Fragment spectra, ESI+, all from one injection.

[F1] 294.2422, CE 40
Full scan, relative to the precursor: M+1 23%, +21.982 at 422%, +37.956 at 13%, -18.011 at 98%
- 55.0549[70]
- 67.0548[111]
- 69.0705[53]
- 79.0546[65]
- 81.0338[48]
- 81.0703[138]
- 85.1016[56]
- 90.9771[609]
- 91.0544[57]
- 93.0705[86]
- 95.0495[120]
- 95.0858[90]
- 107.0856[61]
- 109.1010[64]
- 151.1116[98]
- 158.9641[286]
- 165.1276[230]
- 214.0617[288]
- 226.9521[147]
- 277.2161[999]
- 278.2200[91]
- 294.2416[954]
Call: Precursor loses NH3 to 277.2161. Small ions: 165.1276 C11H17O+, 109.1010 C8H13+, 107.0856 C8H11+, 95.0858 C7H11+, 95.0495 C6H7O+, 93.0705 C7H9+, 91.0544 C7H7+, 85.1016 C6H13+, 81.0703 C6H9+, 79.0546 C6H7+, 69.0705 C5H9+, 67.0548 C5H7+, 55.0549 C4H7+. No formula scored well. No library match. It comes off at 520 s.

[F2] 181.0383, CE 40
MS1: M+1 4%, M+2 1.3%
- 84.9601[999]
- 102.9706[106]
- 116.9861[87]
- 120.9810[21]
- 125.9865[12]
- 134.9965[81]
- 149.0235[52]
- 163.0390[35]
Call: Reads as inorganic or metal-containing ion. Confidence 0.80. It comes off at 518 s.

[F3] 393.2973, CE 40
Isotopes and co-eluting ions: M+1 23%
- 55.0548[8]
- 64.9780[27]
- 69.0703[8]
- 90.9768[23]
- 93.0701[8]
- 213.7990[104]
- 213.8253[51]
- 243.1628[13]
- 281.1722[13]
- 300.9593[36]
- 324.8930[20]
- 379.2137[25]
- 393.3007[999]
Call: Small ions: 93.0701 C7H9+, 69.0703 C5H9+, 55.0548 C4H7+. No formula scored well. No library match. It comes off at 515 s.

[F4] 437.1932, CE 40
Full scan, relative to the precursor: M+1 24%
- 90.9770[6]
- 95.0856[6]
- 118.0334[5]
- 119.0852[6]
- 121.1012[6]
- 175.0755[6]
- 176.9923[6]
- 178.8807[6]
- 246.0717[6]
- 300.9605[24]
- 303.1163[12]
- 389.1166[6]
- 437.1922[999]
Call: Best ion formula, uncertain: C24H30NaO6+. A better scan would help confirm this. It comes off at 519 s.

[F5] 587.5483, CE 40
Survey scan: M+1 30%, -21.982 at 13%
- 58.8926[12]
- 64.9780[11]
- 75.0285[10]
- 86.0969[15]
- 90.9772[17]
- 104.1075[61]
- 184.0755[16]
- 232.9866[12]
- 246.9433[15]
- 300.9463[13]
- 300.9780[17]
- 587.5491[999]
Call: Small ions: 104.1075 C5H14NO+, 86.0969 C5H12N+. Commonly read as 104.1075 (choline), though other structures fit. No formula scored well. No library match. It comes off at 517 s.

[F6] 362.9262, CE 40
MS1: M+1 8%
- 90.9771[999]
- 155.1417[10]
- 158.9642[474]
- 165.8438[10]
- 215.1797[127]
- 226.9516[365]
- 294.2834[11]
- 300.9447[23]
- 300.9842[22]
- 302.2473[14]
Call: Reads as inorganic or metal-containing ion. Confidence 0.80. It comes off at 516 s.

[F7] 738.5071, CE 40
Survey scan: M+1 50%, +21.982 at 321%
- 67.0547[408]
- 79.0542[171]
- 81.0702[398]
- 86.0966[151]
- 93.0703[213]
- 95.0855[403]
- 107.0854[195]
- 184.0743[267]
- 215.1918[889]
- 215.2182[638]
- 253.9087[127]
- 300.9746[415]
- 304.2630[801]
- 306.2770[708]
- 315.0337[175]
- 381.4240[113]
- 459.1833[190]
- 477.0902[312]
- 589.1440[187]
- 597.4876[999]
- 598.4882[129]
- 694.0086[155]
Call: Best ion formula, uncertain: C41H73NO8P+. It comes off at 520 s.

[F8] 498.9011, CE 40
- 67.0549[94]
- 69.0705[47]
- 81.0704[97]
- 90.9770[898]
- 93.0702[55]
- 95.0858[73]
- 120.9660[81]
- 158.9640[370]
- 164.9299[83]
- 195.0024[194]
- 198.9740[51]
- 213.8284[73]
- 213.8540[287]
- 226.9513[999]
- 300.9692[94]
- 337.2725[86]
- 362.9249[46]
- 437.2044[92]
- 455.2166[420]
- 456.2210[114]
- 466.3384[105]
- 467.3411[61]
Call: Probably not a sample metabolite as such: salt cluster ion, C7H3O10F6Na6+. A better scan would help confirm this. Confidence 0.94. The spectrum may be mixed. It comes off at 515 s.

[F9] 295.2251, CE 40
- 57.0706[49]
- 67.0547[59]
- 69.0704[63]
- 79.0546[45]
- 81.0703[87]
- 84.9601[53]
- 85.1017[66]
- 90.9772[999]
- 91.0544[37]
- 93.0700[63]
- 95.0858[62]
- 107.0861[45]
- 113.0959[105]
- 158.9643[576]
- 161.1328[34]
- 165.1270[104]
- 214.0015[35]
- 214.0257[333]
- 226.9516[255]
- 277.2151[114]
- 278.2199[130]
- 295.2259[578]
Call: Small ions: 95.0858 C7H11+, 93.0700 C7H9+, 85.1017 C6H13+, 81.0703 C6H9+, 69.0704 C5H9+, 67.0547 C5H7+. No formula scored well. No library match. The spectrum may be mixed. It comes off at 516 s.

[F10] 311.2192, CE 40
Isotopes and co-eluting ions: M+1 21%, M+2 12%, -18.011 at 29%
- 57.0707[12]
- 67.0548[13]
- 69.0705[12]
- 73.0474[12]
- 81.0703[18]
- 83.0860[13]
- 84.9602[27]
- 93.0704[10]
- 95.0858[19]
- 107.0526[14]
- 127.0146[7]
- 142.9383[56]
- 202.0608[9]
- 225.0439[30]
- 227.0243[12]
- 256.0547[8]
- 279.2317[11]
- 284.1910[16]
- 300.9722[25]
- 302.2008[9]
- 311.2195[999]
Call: Best ion formula, uncertain: C16H32NaO4+. A better scan would help confirm this. It comes off at 517 s.

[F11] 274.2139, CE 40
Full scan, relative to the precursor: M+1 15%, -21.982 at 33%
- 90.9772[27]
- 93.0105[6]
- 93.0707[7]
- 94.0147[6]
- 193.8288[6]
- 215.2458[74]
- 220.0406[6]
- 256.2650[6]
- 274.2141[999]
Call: Ion formula C16H29NNaO+; adduct and structure open. This ion alone may not settle the call. It comes off at 520 s.

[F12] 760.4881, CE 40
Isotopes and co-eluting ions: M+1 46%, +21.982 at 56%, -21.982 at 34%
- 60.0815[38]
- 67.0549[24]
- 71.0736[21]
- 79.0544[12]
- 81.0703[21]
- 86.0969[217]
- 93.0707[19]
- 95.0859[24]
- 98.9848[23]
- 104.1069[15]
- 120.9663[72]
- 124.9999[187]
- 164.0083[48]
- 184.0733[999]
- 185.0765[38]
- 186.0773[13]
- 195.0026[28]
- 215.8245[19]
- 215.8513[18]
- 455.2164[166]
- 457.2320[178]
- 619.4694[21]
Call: Best ion formula, uncertain: C41H72NNaO8P+. Likely class: Glycerophospholipids. A better scan would help confirm this. Confidence 0.85. It comes off at 515 s.
Annotated peaks: m/z 457.2320 C21H39NaO7P+ | m/z 455.2164 C21H37NaO7P+ | m/z 164.0083 C2H8NNaO4P+ | m/z 86.0969 C5H12N+

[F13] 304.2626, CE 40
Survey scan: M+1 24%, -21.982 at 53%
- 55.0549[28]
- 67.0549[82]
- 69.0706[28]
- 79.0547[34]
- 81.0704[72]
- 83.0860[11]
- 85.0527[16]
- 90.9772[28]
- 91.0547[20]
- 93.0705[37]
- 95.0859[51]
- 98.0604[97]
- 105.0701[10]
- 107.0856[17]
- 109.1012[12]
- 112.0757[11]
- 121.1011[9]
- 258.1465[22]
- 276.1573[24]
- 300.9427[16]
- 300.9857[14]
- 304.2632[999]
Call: Best ion formula, uncertain: C20H34NO+. May be an in-source fragment. Confidence 0.59. It comes off at 517 s.
Annotated peaks: m/z 304.2632 C20H34NO+ precursor | m/z 121.1011 C9H13+ | m/z 112.0757 C6H10NO+ | m/z 109.1012 C8H13+ | m/z 107.0856 C8H11+ | m/z 105.0701 C8H9+ | m/z 98.0604 C5H8NO+ | m/z 95.0859 C7H11+ | m/z 93.0705 C7H9+ | m/z 91.0547 C7H7+ | m/z 83.0860 C6H11+ | m/z 81.0704 C6H9+ | m/z 79.0547 C6H7+ | m/z 69.0706 C5H9+ | m/z 67.0549 C5H7+ | m/z 55.0549 C4H7+

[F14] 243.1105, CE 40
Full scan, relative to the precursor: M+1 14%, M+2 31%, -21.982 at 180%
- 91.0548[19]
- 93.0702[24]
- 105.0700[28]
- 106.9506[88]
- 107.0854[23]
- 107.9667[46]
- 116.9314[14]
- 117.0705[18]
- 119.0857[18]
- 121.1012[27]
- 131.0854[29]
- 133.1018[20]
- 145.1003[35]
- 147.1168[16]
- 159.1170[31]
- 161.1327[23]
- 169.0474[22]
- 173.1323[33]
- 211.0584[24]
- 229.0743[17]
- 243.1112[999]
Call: Small ions: 147.1168 C11H15+, 133.1018 C10H13+, 131.0854 C10H11+, 121.1012 C9H13+, 119.0857 C9H11+, 117.0705 C9H9+, 107.0854 C8H11+, 105.0700 C8H9+, 93.0702 C7H9+, 91.0548 C7H7+. Commonly read as 91.0548 (benzyl or tropylium), though other structures fit. No formula scored well. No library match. It comes off at 518 s.

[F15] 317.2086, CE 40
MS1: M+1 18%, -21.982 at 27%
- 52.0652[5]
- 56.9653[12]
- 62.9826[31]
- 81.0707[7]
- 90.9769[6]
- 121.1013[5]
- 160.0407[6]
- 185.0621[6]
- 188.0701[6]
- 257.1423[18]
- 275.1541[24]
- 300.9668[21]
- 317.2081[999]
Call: Ion formula C18H30NaO3+; adduct and structure open. This ion alone may not settle the call. It comes off at 516 s.

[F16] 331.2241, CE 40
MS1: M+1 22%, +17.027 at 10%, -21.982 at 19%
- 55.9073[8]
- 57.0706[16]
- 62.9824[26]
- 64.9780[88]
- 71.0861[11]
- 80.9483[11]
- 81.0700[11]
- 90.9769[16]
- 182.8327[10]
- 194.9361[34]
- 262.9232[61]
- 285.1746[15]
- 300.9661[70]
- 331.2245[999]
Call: Ion formula C19H32NaO3+; adduct and structure open. This ion alone may not settle the call. It comes off at 520 s.

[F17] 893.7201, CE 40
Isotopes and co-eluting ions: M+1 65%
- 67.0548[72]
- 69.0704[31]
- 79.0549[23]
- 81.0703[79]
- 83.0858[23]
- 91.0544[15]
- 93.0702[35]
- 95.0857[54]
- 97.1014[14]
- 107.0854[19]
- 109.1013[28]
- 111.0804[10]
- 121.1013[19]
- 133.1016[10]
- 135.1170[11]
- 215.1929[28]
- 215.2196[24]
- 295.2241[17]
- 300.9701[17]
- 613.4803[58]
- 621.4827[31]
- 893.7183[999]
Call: Best ion formula, uncertain: C55H98NaO7+. It comes off at 518 s.
Annotated peaks: m/z 893.7183 C55H98NaO7+ precursor | m/z 613.4803 C37H66NaO5+ | m/z 295.2241 C16H32NaO3+ | m/z 135.1170 C10H15+ | m/z 133.1016 C10H13+ | m/z 121.1013 C9H13+ | m/z 111.0804 C7H11O+ | m/z 109.1013 C8H13+ | m/z 107.0854 C8H11+ | m/z 97.1014 C7H13+ | m/z 95.0857 C7H11+ | m/z 93.0702 C7H9+ | m/z 91.0544 C7H7+ | m/z 83.0858 C6H11+ | m/z 81.0703 C6H9+ | m/z 79.0549 C6H7+ | m/z 69.0704 C5H9+ | m/z 67.0548 C5H7+

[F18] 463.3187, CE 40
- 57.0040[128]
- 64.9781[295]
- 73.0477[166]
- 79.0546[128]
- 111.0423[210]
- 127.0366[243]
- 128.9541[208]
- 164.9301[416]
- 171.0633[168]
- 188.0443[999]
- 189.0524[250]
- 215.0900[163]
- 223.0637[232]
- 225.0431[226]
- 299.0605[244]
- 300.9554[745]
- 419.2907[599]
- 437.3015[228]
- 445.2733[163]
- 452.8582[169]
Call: Ion formula C29H44NaO3+; adduct and structure open. This ion alone may not settle the call. The spectrum may be mixed. It comes off at 518 s.

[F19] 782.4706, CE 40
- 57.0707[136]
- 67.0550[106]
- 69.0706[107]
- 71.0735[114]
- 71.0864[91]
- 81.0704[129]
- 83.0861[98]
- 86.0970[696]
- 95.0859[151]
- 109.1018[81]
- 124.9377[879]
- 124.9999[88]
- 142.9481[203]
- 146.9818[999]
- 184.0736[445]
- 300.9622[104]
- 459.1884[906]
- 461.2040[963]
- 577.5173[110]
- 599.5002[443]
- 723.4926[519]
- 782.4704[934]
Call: Small ions: 109.1018 C8H13+, 95.0859 C7H11+, 86.0970 C5H12N+, 83.0861 C6H11+, 81.0704 C6H9+, 71.0864 C5H11+, 69.0706 C5H9+, 67.0550 C5H7+, 57.0707 C4H9+. No formula scored well. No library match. The spectrum may be mixed. It comes off at 517 s.

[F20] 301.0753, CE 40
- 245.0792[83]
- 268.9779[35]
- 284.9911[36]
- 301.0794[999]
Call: Best ion formula, uncertain: C14H13N4O2S+. The spectrum may be mixed. It comes off at 517 s.

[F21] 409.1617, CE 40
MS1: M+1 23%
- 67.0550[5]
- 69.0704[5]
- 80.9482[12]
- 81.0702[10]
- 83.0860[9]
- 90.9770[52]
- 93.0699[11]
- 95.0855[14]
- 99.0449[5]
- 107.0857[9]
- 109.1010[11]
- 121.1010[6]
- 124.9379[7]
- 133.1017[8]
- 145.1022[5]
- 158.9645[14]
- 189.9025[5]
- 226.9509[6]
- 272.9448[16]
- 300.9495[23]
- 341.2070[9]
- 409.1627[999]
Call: Best ion formula, uncertain: C22H26NaO6+. A better scan would help confirm this. It comes off at 519 s.

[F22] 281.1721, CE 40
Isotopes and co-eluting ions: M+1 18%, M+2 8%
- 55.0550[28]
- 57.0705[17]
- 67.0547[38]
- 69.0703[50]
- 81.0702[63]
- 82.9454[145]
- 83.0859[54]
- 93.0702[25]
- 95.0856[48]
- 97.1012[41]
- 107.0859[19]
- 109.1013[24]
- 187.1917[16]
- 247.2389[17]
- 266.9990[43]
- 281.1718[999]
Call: C14H26NaO4+; most likely C14H26O4 as [M+Na]+. No structure assigned. Confidence 0.73. It comes off at 515 s.
Annotated peaks: m/z 281.1718 C14H26NaO4+ precursor | m/z 109.1013 C8H13+ | m/z 107.0859 C8H11+ | m/z 97.1012 C7H13+ | m/z 95.0856 C7H11+ | m/z 93.0702 C7H9+ | m/z 83.0859 C6H11+ | m/z 81.0702 C6H9+ | m/z 69.0703 C5H9+ | m/z 67.0547 C5H7+ | m/z 57.0705 C4H9+ | m/z 55.0550 C4H7+

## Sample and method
Species: Triticum aestivum
MS platform: Thermo Q Exactive HF-X Orbitrap
Sample metadata: strain: Zhoumai 22; material: grain; extract: 80% methanol; method: positive polarity, C18; cultivar: ZM22; chromatography: Reversed phase; Thermo Hypersil GOLD C18 (100 x 2.1mm, 1.9um)
Dataset: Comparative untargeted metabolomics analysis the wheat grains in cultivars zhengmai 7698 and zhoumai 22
